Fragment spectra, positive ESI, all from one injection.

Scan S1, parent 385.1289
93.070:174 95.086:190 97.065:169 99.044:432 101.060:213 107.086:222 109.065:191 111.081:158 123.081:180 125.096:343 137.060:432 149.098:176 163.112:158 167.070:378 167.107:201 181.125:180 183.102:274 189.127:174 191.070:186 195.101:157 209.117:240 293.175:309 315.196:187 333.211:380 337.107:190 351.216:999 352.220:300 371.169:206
By mass alone: 111.081 C7H11O+, 109.065 C7H9O+, 107.086 C8H11+, 101.060 C5H9O2+, 99.044 C5H7O2+, 97.065 C6H9O+, 95.086 C7H11+, 93.070 C7H9+. Eluted at 3.7 min.

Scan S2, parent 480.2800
83.086:106[C6H11+] 93.070:108[C7H9+] 95.087:108 97.102:280[C7H13+] 99.044:102[C5H7O2+] 107.086:204[C8H11+] 109.065:101[C7H9O+] 109.101:442[C8H13+] 119.086:97[C9H11+] 125.096:599 135.080:111[C9H11O+] 137.060:676[C8H9O2+] 137.096:105[C9H13O+] 155.106:307[C9H15O2+] 171.102:169[C9H15O3+] 173.117:706[C9H17O3+] 189.112:697[C9H17O4+] 227.127:902[C12H19O4+] 228.131:145 229.143:102[C12H21O4+] 245.138:999[C12H21O5+] 246.145:151 275.148:752[C13H23O6+] 276.152:142 399.237:131[C21H35O7+ loss of CH7NO3] 427.232:251[C22H35O8+ loss of 2 H2O + NH3] 445.243:569[C22H37O9+ loss of H2O + NH3] 446.245:162
Best ion formula, uncertain: C22H42NO10+. Eluted at 3.8 min.

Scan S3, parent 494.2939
81.070:241[C6H9+] 93.070:256[C7H9+] 95.050:225[C6H7O+] 97.102:353[C7H13+] 99.046:280 107.086:420[C8H11+] 109.066:266 109.101:376[C8H13+] 121.101:202[C9H13+] 123.081:223 125.096:875 133.101:791[C10H13+] 135.080:198[C9H11O+] 149.096:206[C10H13O+] 151.112:537[C10H15O+] 153.093:194 161.096:253[C11H13O+] 179.107:348[C11H15O2+] 189.112:592[C9H17O4+] 215.127:423[C11H19O4+] 227.127:828[C12H19O4+] 245.138:999[C12H21O5+] 253.143:311[C14H21O4+] 271.158:319 289.164:575[C14H25O6+] 441.248:390[C23H37O8+ loss of 2 H2O + NH3] 459.259:725[C23H39O9+ loss of H2O + NH3] 460.262:254
Best ion formula, uncertain: C23H44NO10+. Eluted at 3.8 min.

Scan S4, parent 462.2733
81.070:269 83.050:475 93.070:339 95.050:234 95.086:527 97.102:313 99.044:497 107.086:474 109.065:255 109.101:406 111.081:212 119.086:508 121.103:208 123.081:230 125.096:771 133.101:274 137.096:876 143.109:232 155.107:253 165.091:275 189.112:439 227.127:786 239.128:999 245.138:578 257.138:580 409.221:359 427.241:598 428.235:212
By mass alone: 137.096 C9H13O+, 133.101 C10H13+, 119.086 C9H11+, 111.081 C7H11O+, 109.101 C8H13+, 109.065 C7H9O+, 107.086 C8H11+, 99.044 C5H7O2+, 97.102 C7H13+, 95.086 C7H11+, 95.050 C6H7O+, 93.070 C7H9+, 83.050 C5H7O+, 81.070 C6H9+. Eluted at 4.1 min.

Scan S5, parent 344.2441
81.070:211[C6H9+] 83.086:171[C6H11+] 93.070:239[C7H9+] 95.050:142[C6H7O+] 95.086:287[C7H11+] 97.102:140[C7H13+] 99.082:135 107.086:304[C8H11+] 109.065:134[C7H9O+] 109.101:213[C8H13+] 111.081:136[C7H11O+] 119.086:159[C9H11+] 121.101:201[C9H13+] 123.081:153 125.096:252 133.101:139[C10H13+] 147.117:135[C11H15+] 149.096:147[C10H13O+] 167.107:193[C10H15O2+] 189.115:150[C12H15NO+•] 193.122:244 211.133:395[C12H19O3+] 226.216:951[C14H28NO+] 240.232:999[C15H30NO+] 273.185:140[C18H25O2+ loss of H9NO3] 291.195:384[C18H27O3+ loss of 2 H2O + NH3] 293.211:328 309.211:163
Best ion formula, uncertain: C18H34NO5+. Eluted at 4.2 min.

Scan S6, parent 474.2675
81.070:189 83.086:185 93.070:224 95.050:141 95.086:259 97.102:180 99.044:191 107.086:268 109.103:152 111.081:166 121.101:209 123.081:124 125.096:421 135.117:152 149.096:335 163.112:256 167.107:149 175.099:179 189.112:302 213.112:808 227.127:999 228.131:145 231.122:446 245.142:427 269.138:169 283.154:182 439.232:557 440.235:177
Precursor loses H2O + NH3 to 439.232. By mass alone: 135.117 C10H15+, 121.101 C9H13+, 111.081 C7H11O+, 107.086 C8H11+, 99.044 C5H7O2+, 97.102 C7H13+, 95.086 C7H11+, 95.050 C6H7O+, 93.070 C7H9+, 83.086 C6H11+, 81.070 C6H9+. Formula candidates: C23H40NO9+ (96% of fragment height). Eluted at 4.2 min.

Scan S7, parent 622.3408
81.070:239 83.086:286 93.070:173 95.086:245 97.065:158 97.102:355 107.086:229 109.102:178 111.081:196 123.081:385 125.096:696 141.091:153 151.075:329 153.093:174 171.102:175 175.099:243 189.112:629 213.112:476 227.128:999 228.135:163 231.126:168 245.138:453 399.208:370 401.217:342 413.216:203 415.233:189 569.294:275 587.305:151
Precursor loses H2O + NH3 to 587.305. By mass alone: 171.102 C9H15O3+, 141.091 C8H13O2+, 111.081 C7H11O+, 109.102 C8H13+, 107.086 C8H11+, 97.102 C7H13+, 97.065 C6H9O+, 95.086 C7H11+, 93.070 C7H9+, 83.086 C6H11+, 81.070 C6H9+. Eluted at 4.3 min.

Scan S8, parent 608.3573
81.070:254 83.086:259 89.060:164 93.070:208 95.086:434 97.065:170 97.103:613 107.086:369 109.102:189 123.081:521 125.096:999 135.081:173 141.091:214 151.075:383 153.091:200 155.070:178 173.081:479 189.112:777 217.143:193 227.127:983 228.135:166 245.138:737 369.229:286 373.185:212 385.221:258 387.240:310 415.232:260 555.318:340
By mass alone: 135.081 C9H11O+, 109.102 C8H13+, 107.086 C8H11+, 97.065 C6H9O+, 95.086 C7H11+, 93.070 C7H9+, 89.060 C4H9O2+, 83.086 C6H11+, 81.070 C6H9+. Often a marker: 89.060 (polyethylene glycol unit); isomers are possible. Formula candidates: C36H50NO7+ (86% of fragment height). Eluted at 4.3 min.

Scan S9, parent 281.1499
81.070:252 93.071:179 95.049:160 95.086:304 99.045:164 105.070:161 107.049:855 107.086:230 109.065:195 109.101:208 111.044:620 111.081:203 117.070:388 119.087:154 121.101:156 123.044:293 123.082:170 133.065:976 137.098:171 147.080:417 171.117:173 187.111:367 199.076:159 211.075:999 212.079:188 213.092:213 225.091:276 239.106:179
By mass alone: 171.117 C13H15+, 123.044 C7H7O2+, 121.101 C9H13+, 117.070 C9H9+, 111.081 C7H11O+, 111.044 C6H7O2+, 109.101 C8H13+, 109.065 C7H9O+, 107.086 C8H11+, 107.049 C7H7O+, 105.070 C8H9+, 99.045 C5H7O2+, 95.086 C7H11+, 95.049 C6H7O+, 81.070 C6H9+. Formula candidates: C14H21N2O4+ (80% of fragment height). Eluted at 4.3 min.

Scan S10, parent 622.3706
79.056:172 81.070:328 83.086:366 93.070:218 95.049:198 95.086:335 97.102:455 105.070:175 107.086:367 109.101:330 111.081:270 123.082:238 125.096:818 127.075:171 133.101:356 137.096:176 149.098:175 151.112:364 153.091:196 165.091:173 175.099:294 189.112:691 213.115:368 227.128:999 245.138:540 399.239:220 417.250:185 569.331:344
By mass alone: 133.101 C10H13+, 111.081 C7H11O+, 109.101 C8H13+, 107.086 C8H11+, 105.070 C8H9+, 97.102 C7H13+, 95.086 C7H11+, 95.049 C6H7O+, 93.070 C7H9+, 83.086 C6H11+, 81.070 C6H9+. Formula candidates: C30H57NO10P+ (96% of fragment height). Eluted at 4.5 min.

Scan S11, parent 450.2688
81.071:138[C6H9+] 83.087:107 93.070:147[C7H9+] 95.086:159[C7H11+] 97.102:337[C7H13+] 99.044:119[C5H7O2+] 107.086:205[C8H11+] 109.065:103[C7H9O+] 109.102:134[C8H13+] 121.040:240 121.101:106[C9H13+] 123.081:105 125.096:579 133.103:102 135.081:93[C9H11O+] 145.103:85 149.098:87 153.091:87[C9H13O2+] 171.104:102[C12H13N+•] 189.112:483[C9H17O4+] 227.128:692[C12H19O4+] 228.131:115 245.138:999[C12H21O5+] 246.141:141 415.231:371[C21H35O8+ loss of H2O + NH3] 416.235:128 433.265:165 450.269:106[precursor]
Best ion formula, uncertain: C21H40NO9+. Eluted at 4.5 min.

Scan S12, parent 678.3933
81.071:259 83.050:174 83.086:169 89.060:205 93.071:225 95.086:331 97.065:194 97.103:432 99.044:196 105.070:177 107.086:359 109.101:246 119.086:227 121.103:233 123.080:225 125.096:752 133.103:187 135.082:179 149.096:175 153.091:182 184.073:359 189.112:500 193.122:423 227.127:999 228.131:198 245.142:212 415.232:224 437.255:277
By mass alone: 119.086 C9H11+, 109.101 C8H13+, 107.086 C8H11+, 105.070 C8H9+, 99.044 C5H7O2+, 97.065 C6H9O+, 95.086 C7H11+, 89.060 C4H9O2+, 83.086 C6H11+, 83.050 C5H7O+, 81.071 C6H9+. Often a marker: 89.060 (polyethylene glycol unit); isomers are possible. Eluted at 4.6 min.

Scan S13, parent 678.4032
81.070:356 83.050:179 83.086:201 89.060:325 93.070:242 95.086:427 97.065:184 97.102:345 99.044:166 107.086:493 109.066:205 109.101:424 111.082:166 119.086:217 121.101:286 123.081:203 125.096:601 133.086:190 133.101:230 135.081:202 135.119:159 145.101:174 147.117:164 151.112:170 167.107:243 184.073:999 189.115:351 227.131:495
By mass alone: 147.117 C11H15+, 145.101 C11H13+, 135.081 C9H11O+, 133.101 C10H13+, 133.086 C6H13O3+, 121.101 C9H13+, 119.086 C9H11+, 109.101 C8H13+, 107.086 C8H11+, 99.044 C5H7O2+, 97.102 C7H13+, 97.065 C6H9O+, 95.086 C7H11+, 93.070 C7H9+, 89.060 C4H9O2+, 83.086 C6H11+, 83.050 C5H7O+, 81.070 C6H9+. Often a marker: 133.086 (polyethylene glycol unit), 89.060 (polyethylene glycol unit); isomers are possible. Eluted at 5.0 min.

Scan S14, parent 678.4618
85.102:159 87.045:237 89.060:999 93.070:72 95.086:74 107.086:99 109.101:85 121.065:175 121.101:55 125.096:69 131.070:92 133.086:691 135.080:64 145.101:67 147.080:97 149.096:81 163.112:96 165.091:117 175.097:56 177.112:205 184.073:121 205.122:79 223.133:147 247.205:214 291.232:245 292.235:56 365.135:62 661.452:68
By mass alone: 145.101 C11H13+, 135.080 C9H11O+, 133.086 C6H13O3+, 131.070 C6H11O3+, 121.101 C9H13+, 121.065 C8H9O+, 109.101 C8H13+, 107.086 C8H11+, 95.086 C7H11+, 93.070 C7H9+, 89.060 C4H9O2+, 87.045 C4H7O2+, 85.102 C6H13+. Often a marker: 133.086 (polyethylene glycol unit), 89.060 (polyethylene glycol unit); isomers are possible. Formula candidates: C35H68NO9S+ (100% of fragment height). Eluted at 5.4 min.

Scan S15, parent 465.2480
227.200:106[C14H27O2+] 385.292:999[C20H42NaO5+ loss of SO3] 386.295:272
Ion C20H42NaO8S+, likely [M+Na]+ of C20H42O8S; structure open. Eluted at 5.4 min.
Chance of each structure for C20H42O8S [M+Na]+: CCCCCCCCCCCCOCCOCCOCCOCCOS(=O)(=O)O: 0.23 | not listed: 0.77

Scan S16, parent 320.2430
89.024:999[C3H5O3+] 89.060:113[C4H9O2+] 90.027:39 145.086:524[C7H13O3+] 146.089:49 151.097:34
Tentatively dibutyl 2-butoxybutanedioate, CCCCOC(=O)CC(OCCCC)C(=O)OCCCC (C16H30O5, [M+NH4]+). Eluted at 5.6 min.
Chance of each structure for C16H30O5 [M+NH4]+: dibutyl 2-butoxybutanedioate, CCCCOC(=O)CC(OCCCC)C(=O)OCCCC: 0.53 | bis(2-methylpropyl) 2-(2-methylpropoxy)butanedioate, CC(C)COC(=O)CC(OCC(C)C)C(=O)OCC(C)C: 0.15 | bis(2-methylpropyl) 2-butoxybutanedioate, CCCCOC(CC(=O)OCC(C)C)C(=O)OCC(C)C: 0.04 | not listed: 0.28

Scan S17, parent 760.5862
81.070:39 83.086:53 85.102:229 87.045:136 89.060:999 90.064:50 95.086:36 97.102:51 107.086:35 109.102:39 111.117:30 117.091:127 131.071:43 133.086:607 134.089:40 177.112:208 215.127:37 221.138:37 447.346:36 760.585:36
By mass alone: 133.086 C6H13O3+, 117.091 C6H13O2+, 97.102 C7H13+, 89.060 C4H9O2+, 87.045 C4H7O2+, 85.102 C6H13+, 83.086 C6H11+. Often a marker: 133.086 (polyethylene glycol unit), 89.060 (polyethylene glycol unit); isomers are possible. Eluted at 5.7 min.

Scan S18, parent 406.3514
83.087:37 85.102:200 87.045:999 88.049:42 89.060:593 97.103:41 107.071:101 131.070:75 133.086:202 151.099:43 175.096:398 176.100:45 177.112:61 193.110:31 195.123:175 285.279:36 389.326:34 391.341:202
Formula candidates: C22H48NO5+ (84% of fragment height). Top candidate: [M+NH4]+ of C22H44O5. Assuming C22H48NO5+: fragment formulas: 195.123 C8H19O5+, 175.096 C8H15O4+, 131.070 C6H11O3+, 107.071 C4H11O3+, 87.045 C4H7O2+, 85.102 C6H13+. Eluted at 6.1 min.

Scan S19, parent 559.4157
80.918:7 81.071:9[C6H9+] 83.087:8 85.077:10 85.102:14 87.045:24[C4H7O2+] 89.060:125 95.087:11 101.061:10 112.088:10 117.093:25 133.086:80 134.090:8 175.113:6[C12H15O+] 177.114:14 239.151:11 245.141:7 279.029:10 449.390:8 463.408:33 480.433:14 559.418:999[precursor]
Best ion formula, uncertain: C29H60NaO8+. This ion alone may not settle the call. Eluted at 6.3 min.

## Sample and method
Sample origin: Homo sapiens
Acquired on: Q Exactive
Preparation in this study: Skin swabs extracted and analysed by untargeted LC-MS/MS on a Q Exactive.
This injection: material: skin swab
Dataset: MS Person Group 2
